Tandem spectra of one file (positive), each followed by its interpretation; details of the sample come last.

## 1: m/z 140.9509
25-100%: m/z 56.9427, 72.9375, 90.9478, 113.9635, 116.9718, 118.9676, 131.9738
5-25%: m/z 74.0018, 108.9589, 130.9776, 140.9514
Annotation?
Reads as inorganic or metal-containing ion. (p = 0.80) The spectrum may be mixed. tR 18.3 min. Collision energy 30.

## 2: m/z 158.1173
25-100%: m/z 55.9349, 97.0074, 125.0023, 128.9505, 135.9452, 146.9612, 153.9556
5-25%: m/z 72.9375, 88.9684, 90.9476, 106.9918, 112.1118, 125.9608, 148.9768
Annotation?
Ion formula probably C8H16NO2+. This spectrum alone may not be enough to confirm it. Much of the strong signal is not assigned to this ion. The spectrum may be mixed. tR 18.3 min. Collision energy 30.

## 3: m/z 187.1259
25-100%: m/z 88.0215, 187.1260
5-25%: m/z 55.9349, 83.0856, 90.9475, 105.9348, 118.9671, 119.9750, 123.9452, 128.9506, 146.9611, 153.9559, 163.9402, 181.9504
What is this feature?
Reads as inorganic or metal-containing ion. This scan alone may not settle the call. (p = 0.78). tR 18.3 min. Collision energy 30.

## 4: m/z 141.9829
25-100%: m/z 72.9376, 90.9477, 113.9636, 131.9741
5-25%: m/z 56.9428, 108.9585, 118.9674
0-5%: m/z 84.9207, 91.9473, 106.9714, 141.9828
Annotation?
Reads as inorganic or metal-containing ion. (p = 0.80) The spectrum may be mixed. tR 18.3 min. Collision energy 30.

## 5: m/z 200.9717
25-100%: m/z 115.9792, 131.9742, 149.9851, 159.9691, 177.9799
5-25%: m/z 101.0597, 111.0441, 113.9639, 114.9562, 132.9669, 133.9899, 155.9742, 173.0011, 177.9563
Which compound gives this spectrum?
Reads as inorganic or metal-containing ion. (p = 0.80) The spectrum may be mixed. tR 18.3 min. Collision energy 30.

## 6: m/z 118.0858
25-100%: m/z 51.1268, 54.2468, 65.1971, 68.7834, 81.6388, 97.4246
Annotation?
Composition C5H12NO2+; not identified further. This scan alone may not settle the call. Much of the strong signal is not assigned to this ion. tR 18.3 min. Collision energy 30.

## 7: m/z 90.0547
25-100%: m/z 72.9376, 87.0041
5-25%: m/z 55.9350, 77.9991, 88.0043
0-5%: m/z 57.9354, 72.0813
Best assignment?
Composition C3H8NO2+; not identified further. Much of the strong signal is not assigned to this ion. The spectrum may be mixed. tR 18.3 min. Collision energy 30.

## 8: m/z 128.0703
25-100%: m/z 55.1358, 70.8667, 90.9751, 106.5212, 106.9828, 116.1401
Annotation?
Ion formula probably C6H10NO2+. Much of the strong signal is not assigned to this ion. The spectrum may be mixed. tR 18.4 min. Collision energy 30.

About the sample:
Mass spectrometer: Thermo Scientific Q Exactive Plus
Repository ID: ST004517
